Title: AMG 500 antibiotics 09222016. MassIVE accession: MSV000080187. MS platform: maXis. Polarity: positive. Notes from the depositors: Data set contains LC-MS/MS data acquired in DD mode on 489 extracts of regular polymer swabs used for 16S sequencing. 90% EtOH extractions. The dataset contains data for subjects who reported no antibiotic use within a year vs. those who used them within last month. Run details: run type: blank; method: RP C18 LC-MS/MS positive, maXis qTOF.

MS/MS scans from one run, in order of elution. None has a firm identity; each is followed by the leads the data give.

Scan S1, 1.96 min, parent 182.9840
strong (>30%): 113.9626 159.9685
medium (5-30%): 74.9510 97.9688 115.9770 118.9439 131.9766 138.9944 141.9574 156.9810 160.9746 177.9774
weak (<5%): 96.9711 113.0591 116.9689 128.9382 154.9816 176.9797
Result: Reads as inorganic or metal-containing ion. Estimated probability 0.80.

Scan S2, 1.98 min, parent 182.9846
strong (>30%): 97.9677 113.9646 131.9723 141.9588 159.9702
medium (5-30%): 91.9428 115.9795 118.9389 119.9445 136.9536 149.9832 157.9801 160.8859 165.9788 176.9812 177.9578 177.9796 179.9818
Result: Reads as inorganic or metal-containing ion. Estimated probability 0.80.

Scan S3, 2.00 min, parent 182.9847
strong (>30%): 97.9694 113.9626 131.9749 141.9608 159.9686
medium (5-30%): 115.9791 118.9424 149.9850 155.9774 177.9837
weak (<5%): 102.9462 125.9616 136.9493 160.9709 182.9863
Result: Reads as inorganic or metal-containing ion. Estimated probability 0.80.

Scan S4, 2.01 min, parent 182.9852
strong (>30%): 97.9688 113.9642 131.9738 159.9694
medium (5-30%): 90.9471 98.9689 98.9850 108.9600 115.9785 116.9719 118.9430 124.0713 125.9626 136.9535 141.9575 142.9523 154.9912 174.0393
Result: Reads as inorganic or metal-containing ion. Estimated probability 0.80.

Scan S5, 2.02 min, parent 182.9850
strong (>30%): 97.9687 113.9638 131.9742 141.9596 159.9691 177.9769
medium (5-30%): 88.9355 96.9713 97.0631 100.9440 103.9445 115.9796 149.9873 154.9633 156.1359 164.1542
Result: Reads as inorganic or metal-containing ion. Estimated probability 0.80.

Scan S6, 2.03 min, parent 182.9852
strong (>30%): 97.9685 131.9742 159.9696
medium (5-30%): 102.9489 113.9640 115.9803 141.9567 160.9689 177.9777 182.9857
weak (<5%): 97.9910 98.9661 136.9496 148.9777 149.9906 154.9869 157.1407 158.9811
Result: Reads as inorganic or metal-containing ion. Estimated probability 0.80.

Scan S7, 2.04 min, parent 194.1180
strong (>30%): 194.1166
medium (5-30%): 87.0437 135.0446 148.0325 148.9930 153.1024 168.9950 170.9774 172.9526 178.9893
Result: Tentative composition C11H16NO2+.

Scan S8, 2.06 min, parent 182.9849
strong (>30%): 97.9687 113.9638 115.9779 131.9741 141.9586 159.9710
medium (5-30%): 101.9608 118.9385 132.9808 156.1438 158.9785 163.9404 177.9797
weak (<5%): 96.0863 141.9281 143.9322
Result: Reads as inorganic or metal-containing ion. Estimated probability 0.80.

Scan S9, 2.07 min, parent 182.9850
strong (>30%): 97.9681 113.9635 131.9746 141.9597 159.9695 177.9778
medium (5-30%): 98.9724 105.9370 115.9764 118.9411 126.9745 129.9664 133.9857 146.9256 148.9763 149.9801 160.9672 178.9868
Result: Reads as inorganic or metal-containing ion. Estimated probability 0.80.

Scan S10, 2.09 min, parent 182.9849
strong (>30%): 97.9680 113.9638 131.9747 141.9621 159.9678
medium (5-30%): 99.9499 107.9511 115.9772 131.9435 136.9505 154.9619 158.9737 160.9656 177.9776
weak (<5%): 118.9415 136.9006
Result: Reads as inorganic or metal-containing ion. Estimated probability 0.80.

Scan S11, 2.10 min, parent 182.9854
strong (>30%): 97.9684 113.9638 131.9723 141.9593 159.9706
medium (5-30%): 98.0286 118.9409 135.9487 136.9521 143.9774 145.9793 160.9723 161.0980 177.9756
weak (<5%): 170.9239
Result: Reads as inorganic or metal-containing ion. Estimated probability 0.80.

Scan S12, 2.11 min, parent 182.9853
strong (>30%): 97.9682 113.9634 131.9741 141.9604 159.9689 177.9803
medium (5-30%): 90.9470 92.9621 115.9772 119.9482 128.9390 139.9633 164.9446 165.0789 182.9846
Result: Reads as inorganic or metal-containing ion. Estimated probability 0.80.

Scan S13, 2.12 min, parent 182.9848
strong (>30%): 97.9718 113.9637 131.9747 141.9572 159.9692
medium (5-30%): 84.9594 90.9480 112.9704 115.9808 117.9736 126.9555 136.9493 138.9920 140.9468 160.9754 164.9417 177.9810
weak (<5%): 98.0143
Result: Reads as inorganic or metal-containing ion. Estimated probability 0.80.

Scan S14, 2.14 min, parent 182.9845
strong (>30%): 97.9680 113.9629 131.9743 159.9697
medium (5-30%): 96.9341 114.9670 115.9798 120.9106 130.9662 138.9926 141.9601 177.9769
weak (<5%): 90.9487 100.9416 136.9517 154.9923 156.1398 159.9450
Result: Reads as inorganic or metal-containing ion. Estimated probability 0.80.

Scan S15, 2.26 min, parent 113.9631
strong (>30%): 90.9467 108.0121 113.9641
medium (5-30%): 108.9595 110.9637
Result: Reads as iron adduct ion (FeC2H4NO+). This scan alone may not settle the call. Estimated probability 0.94.

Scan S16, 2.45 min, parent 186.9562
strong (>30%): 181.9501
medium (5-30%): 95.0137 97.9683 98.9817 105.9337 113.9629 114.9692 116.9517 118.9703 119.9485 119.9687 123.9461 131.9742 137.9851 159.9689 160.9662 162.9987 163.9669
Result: Reads as inorganic or metal-containing ion. This scan alone may not settle the call. Estimated probability 0.78.

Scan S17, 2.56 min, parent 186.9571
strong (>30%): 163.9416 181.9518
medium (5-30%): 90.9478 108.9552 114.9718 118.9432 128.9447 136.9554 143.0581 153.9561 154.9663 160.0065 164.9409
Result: Reads as inorganic or metal-containing ion. This scan alone may not settle the call. Estimated probability 0.63.

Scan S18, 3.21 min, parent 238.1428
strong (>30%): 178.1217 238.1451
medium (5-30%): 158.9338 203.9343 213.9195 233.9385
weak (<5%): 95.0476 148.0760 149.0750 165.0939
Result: Ion formula C13H20NO3+; adduct and structure open. This scan alone may not settle the call.

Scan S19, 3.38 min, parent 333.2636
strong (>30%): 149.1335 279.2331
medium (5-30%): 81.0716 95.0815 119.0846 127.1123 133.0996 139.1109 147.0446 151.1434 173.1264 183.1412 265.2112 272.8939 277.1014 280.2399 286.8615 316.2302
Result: Ion C18H37O5+, likely [M+H]+ of C18H36O5; structure open.

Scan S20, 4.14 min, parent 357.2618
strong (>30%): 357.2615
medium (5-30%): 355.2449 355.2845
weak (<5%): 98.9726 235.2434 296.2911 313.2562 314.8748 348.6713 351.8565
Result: Tentative composition C18H38NaO5+. Another ion of the same compound would help confirm this.

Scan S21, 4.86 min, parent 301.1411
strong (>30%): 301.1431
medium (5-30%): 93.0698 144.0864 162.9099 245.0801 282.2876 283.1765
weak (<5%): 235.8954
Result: Ion C16H22NaO4+, likely [M+Na]+ of C16H22O4; structure open.

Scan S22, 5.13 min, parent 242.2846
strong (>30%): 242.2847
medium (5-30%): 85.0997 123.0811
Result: Ion formula C16H36N+; adduct and structure open. This scan alone may not settle the call.

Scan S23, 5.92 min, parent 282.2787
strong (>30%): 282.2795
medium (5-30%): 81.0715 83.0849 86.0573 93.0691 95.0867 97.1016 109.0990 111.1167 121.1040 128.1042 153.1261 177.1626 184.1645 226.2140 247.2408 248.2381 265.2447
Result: A weak lead: FA 18:1 amide, C18H35NO, [M+H]+.

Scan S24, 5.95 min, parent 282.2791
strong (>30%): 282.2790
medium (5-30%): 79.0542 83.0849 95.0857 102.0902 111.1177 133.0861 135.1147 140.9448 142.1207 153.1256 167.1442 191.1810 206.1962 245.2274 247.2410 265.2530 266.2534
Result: Ion formula C18H36NO+; adduct and structure open.

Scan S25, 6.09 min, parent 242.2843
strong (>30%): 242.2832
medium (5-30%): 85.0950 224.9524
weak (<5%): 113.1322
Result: Ion formula C16H36N+; adduct and structure open.
